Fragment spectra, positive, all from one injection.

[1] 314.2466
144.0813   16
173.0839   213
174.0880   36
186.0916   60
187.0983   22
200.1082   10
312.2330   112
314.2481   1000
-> [M+H]+ of C21H31NO; probably 3-methyl-2-undecyl-1H-quinolin-4-one, CCCCCCCCCCCc1[nH]c2ccccc2c(=O)c1C or a near isomer. Likely class: Quinolines and derivatives. Confidence 0.70. Retention 13.1 min.
Structure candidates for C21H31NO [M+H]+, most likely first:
  3-methyl-2-undecyl-1H-quinolin-4-one, CCCCCCCCCCCc1[nH]c2ccccc2c(=O)c1C (0.70)
  other (0.30)
Peaks:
  144.0813: C10H10N+
  173.0839: C11H11NO+•
  186.0916: C12H12NO+
  187.0983: C12H13NO+•
  314.2481: C21H32NO+ precursor

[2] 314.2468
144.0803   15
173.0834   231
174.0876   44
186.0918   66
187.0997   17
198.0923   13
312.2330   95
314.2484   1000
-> [M+H]+ of C21H31NO; probably 3-methyl-2-undecyl-1H-quinolin-4-one, CCCCCCCCCCCc1[nH]c2ccccc2c(=O)c1C or a near isomer. Likely class: Quinolines and derivatives. Confidence 0.70. Retention 13.2 min.
Structure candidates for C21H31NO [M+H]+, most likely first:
  3-methyl-2-undecyl-1H-quinolin-4-one, CCCCCCCCCCCc1[nH]c2ccccc2c(=O)c1C (0.70)
  other (0.30)
Peaks:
  144.0803: C10H10N+
  173.0834: C11H11NO+•
  186.0918: C12H12NO+
  314.2484: C21H32NO+ precursor

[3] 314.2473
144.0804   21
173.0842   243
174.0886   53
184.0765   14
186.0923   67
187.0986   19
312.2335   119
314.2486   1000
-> [M+H]+ of C21H31NO; probably 3-methyl-2-undecyl-1H-quinolin-4-one, CCCCCCCCCCCc1[nH]c2ccccc2c(=O)c1C or a near isomer. Likely class: Quinolines and derivatives. Confidence 0.70. Retention 13.3 min.
Structure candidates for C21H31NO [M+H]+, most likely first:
  3-methyl-2-undecyl-1H-quinolin-4-one, CCCCCCCCCCCc1[nH]c2ccccc2c(=O)c1C (0.70)
  other (0.30)
Peaks:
  144.0804: C10H10N+
  173.0842: C11H11NO+•
  186.0923: C12H12NO+
  314.2486: C21H32NO+ precursor

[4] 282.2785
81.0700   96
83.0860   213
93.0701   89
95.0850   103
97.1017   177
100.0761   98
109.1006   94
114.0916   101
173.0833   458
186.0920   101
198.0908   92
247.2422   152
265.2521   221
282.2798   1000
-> The ion is C18H36NO+. Likely class: Fatty Acyls. Confidence 1.00. Retention 14.8 min.
Peaks:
  81.0700: C6H9+
  83.0860: C6H11+
  93.0701: C7H9+
  95.0850: C7H11+
  97.1017: C7H13+
  100.0761: C5H10NO+
  109.1006: C8H13+
  114.0916: C6H12NO+
  247.2422: C18H31+
  265.2521: C18H33O+
  282.2798: C18H36NO+ precursor

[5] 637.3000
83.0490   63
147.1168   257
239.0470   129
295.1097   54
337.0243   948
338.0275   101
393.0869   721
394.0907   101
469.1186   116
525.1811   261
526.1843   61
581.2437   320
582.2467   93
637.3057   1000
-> Tentative composition C33H51O8P2+. Confidence 0.58. Retention 15.7 min.
Structure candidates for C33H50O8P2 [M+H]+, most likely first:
  CC(C)(C)c1ccc(OP2(=O)OCC3(CO2)COP(=O)(Oc2ccc(C(C)(C)C)cc2C(C)(C)C)OC3)c(C(C)(C)C)c1 (0.47)
  other (0.53)
Peaks:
  83.0490: C5H7O+
  147.1168: C11H15+
  239.0470: C11H12O4P+
  295.1097: C15H20O4P+
  337.0243: C11H15O8P2+
  393.0869: C15H23O8P2+
  469.1186: C21H27O8P2+
  525.1811: C25H35O8P2+
  581.2437: C29H43O8P2+
  637.3057: C33H51O8P2+ precursor

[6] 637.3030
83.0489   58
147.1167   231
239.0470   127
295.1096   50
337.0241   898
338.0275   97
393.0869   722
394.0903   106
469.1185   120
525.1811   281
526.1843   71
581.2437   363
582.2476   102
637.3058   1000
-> Tentative composition C33H51O8P2+. Confidence 0.58. Retention 15.7 min.
Structure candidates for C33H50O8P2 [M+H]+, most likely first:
  CC(C)(C)c1ccc(OP2(=O)OCC3(CO2)COP(=O)(Oc2ccc(C(C)(C)C)cc2C(C)(C)C)OC3)c(C(C)(C)C)c1 (0.47)
  other (0.53)
Peaks:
  83.0489: C5H7O+
  147.1167: C11H15+
  239.0470: C11H12O4P+
  295.1096: C15H20O4P+
  337.0241: C11H15O8P2+
  393.0869: C15H23O8P2+
  469.1185: C21H27O8P2+
  525.1811: C25H35O8P2+
  581.2437: C29H43O8P2+
  637.3058: C33H51O8P2+ precursor

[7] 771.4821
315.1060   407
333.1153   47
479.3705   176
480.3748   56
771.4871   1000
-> Ion C39H72NaO13+, likely [M+Na]+ of C39H72O13; structure open. This scan alone may not settle the call. Confidence 0.78. Retention 16.6 min.
Structure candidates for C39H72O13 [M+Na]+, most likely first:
  CCCCCCCCCCCC(CC(=O)OC(CCCCCCCCCC)CC(=O)O)OC1OC(C)C(O)C(O)C1OC1OC(C)C(O)C(O)C1O (in silico) (0.10)
  CCCCCCCCCCCC(CC(=O)O)OC(=O)CC(CCCCCCCCCC)OC1OC(C)C(O)C(O)C1OC1OC(C)C(O)C(O)C1O (in silico) (0.03)
  other (0.87)
Peaks:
  315.1060: C12H20NaO8+
  333.1153: C12H22NaO9+
  479.3705: C27H52NaO5+
  771.4871: C39H72NaO13+ precursor

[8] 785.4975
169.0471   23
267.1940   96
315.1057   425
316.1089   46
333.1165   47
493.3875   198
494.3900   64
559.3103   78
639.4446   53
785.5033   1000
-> [M+Na]+ of C40H74O13; probably CCCCCCCCCCCC(CC(=O)O)OC(=O)CC(CCCCCCCCCCC)OC1OC(C)C(O)C(O)C1OC1OC(C)C(O)C(O)C1O or a near isomer. Likely class: Fatty Acyls. Confidence 0.72. Retention 17.2 min.
Structure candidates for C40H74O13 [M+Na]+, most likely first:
  CCCCCCCCCCCC(CC(=O)O)OC(=O)CC(CCCCCCCCCCC)OC1OC(C)C(O)C(O)C1OC1OC(C)C(O)C(O)C1O (0.72)
  other (0.28)
Peaks:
  169.0471: C6H10NaO4+
  267.1940: C14H28NaO3+
  315.1057: C12H20NaO8+
  333.1165: C12H22NaO9+
  639.4446: C34H64NaO9+
  785.5033: C40H74NaO13+ precursor

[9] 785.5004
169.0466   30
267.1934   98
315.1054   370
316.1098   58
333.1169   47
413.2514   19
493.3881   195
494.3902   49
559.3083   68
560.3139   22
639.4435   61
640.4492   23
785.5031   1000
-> [M+Na]+ of C40H74O13; probably CCCCCCCCCCCC(CC(=O)O)OC(=O)CC(CCCCCCCCCCC)OC1OC(C)C(O)C(O)C1OC1OC(C)C(O)C(O)C1O or a near isomer. Likely class: Fatty Acyls. Confidence 0.72. Retention 17.2 min.
Structure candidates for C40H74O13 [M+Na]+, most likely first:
  CCCCCCCCCCCC(CC(=O)O)OC(=O)CC(CCCCCCCCCCC)OC1OC(C)C(O)C(O)C1OC1OC(C)C(O)C(O)C1O (0.72)
  other (0.28)
Peaks:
  169.0466: C6H10NaO4+
  267.1934: C14H28NaO3+
  315.1054: C12H20NaO8+
  413.2514: C20H38NaO7+
  559.3083: C26H48NaO11+
  639.4435: C34H64NaO9+
  785.5031: C40H74NaO13+ precursor

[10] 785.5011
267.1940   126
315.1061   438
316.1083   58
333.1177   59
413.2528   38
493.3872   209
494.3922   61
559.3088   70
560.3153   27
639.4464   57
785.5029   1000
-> [M+Na]+ of C40H74O13; probably CCCCCCCCCCCC(CC(=O)O)OC(=O)CC(CCCCCCCCCCC)OC1OC(C)C(O)C(O)C1OC1OC(C)C(O)C(O)C1O or a near isomer. Likely class: Fatty Acyls. Confidence 0.72. Retention 17.3 min.
Structure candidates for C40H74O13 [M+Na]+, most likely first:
  CCCCCCCCCCCC(CC(=O)O)OC(=O)CC(CCCCCCCCCCC)OC1OC(C)C(O)C(O)C1OC1OC(C)C(O)C(O)C1O (0.72)
  other (0.28)
Peaks:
  267.1940: C14H28NaO3+
  315.1061: C12H20NaO8+
  333.1177: C14H21O9+
  413.2528: C22H37O7+
  559.3088: C26H48NaO11+
  785.5029: C40H74NaO13+ precursor

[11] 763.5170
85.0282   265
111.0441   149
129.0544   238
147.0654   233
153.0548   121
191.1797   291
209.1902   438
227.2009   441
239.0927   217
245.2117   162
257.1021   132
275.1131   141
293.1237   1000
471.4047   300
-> [M+H]+ of C40H74O13; a weak lead is CCCCCCCCCCCC(CC(=O)O)OC(=O)CC(CCCCCCCCCCC)OC1OC(C)C(O)C(O)C1OC1OC(C)C(O)C(O)C1O or something close to it. Likely class: Fatty Acyls. Confidence 0.55. Retention 17.3 min.
Structure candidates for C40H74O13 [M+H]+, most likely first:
  CCCCCCCCCCCC(CC(=O)O)OC(=O)CC(CCCCCCCCCCC)OC1OC(C)C(O)C(O)C1OC1OC(C)C(O)C(O)C1O (0.55)
  other (0.45)
Peaks:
  85.0282: C4H5O2+
  111.0441: C6H7O2+
  129.0544: C6H9O3+
  147.0654: C6H11O4+
  153.0548: C8H9O3+
  191.1797: C14H23+
  209.1902: C14H25O+
  227.2009: C14H27O2+
  245.2117: C14H29O3+
  257.1021: C12H17O6+
  275.1131: C12H19O7+
  293.1237: C12H21O8+
  471.4047: C28H55O5+

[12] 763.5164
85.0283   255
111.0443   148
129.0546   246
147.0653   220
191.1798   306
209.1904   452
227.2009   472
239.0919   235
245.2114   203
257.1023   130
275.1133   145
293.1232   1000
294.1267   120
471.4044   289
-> [M+H]+ of C40H74O13; a weak lead is CCCCCCCCCCCC(CC(=O)O)OC(=O)CC(CCCCCCCCCCC)OC1OC(C)C(O)C(O)C1OC1OC(C)C(O)C(O)C1O or something close to it. Likely class: Fatty Acyls. Confidence 0.55. Retention 17.3 min.
Structure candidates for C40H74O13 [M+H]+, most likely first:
  CCCCCCCCCCCC(CC(=O)O)OC(=O)CC(CCCCCCCCCCC)OC1OC(C)C(O)C(O)C1OC1OC(C)C(O)C(O)C1O (0.55)
  other (0.45)
Peaks:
  85.0283: C4H5O2+
  111.0443: C6H7O2+
  129.0546: C6H9O3+
  147.0653: C6H11O4+
  191.1798: C14H23+
  209.1904: C14H25O+
  227.2009: C14H27O2+
  239.0919: C12H15O5+
  245.2114: C14H29O3+
  257.1023: C12H17O6+
  275.1133: C12H19O7+
  293.1232: C12H21O8+
  471.4044: C28H55O5+

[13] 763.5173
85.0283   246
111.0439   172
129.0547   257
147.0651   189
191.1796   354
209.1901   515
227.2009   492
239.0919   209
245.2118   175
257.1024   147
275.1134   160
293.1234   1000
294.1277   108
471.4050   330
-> [M+H]+ of C40H74O13; a weak lead is CCCCCCCCCCCC(CC(=O)O)OC(=O)CC(CCCCCCCCCCC)OC1OC(C)C(O)C(O)C1OC1OC(C)C(O)C(O)C1O or something close to it. Likely class: Fatty Acyls. Confidence 0.55. Retention 17.3 min.
Structure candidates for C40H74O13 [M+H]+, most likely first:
  CCCCCCCCCCCC(CC(=O)O)OC(=O)CC(CCCCCCCCCCC)OC1OC(C)C(O)C(O)C1OC1OC(C)C(O)C(O)C1O (0.55)
  other (0.45)
Peaks:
  85.0283: C4H5O2+
  111.0439: C6H7O2+
  129.0547: C6H9O3+
  147.0651: C6H11O4+
  191.1796: C14H23+
  209.1901: C14H25O+
  227.2009: C14H27O2+
  239.0919: C12H15O5+
  245.2118: C14H29O3+
  257.1024: C12H17O6+
  275.1134: C12H19O7+
  293.1234: C12H21O8+
  471.4050: C28H55O5+

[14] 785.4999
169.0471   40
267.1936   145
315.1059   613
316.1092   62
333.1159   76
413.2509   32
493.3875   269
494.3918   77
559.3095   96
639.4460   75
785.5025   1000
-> [M+Na]+ of C40H74O13; probably CCCCCCCCCCCC(CC(=O)O)OC(=O)CC(CCCCCCCCCCC)OC1OC(C)C(O)C(O)C1OC1OC(C)C(O)C(O)C1O or a near isomer. Likely class: Fatty Acyls. Confidence 0.72. Retention 17.5 min.
Structure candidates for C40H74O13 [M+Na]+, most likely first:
  CCCCCCCCCCCC(CC(=O)O)OC(=O)CC(CCCCCCCCCCC)OC1OC(C)C(O)C(O)C1OC1OC(C)C(O)C(O)C1O (0.72)
  other (0.28)
Peaks:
  169.0471: C6H10NaO4+
  267.1936: C14H28NaO3+
  315.1059: C12H20NaO8+
  333.1159: C12H22NaO9+
  413.2509: C20H38NaO7+
  785.5025: C40H74NaO13+ precursor

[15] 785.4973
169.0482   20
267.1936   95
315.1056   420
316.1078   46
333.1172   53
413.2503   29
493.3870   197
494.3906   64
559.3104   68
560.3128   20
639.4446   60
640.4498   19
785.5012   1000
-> [M+Na]+ of C40H74O13; probably CCCCCCCCCCCC(CC(=O)O)OC(=O)CC(CCCCCCCCCCC)OC1OC(C)C(O)C(O)C1OC1OC(C)C(O)C(O)C1O or a near isomer. Likely class: Fatty Acyls. Confidence 0.72. Retention 17.5 min.
Structure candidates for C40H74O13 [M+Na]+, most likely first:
  CCCCCCCCCCCC(CC(=O)O)OC(=O)CC(CCCCCCCCCCC)OC1OC(C)C(O)C(O)C1OC1OC(C)C(O)C(O)C1O (0.72)
  other (0.28)
Peaks:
  267.1936: C14H28NaO3+
  315.1056: C12H20NaO8+
  333.1172: C14H21O9+
  413.2503: C20H38NaO7+
  639.4446: C34H64NaO9+
  785.5012: C40H74NaO13+ precursor

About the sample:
Organism or sample type: Burkholderia thailandensis
MS platform: impact II
Sample metadata: material: bacterial culture extract; extract: ethyl acetate (100%)
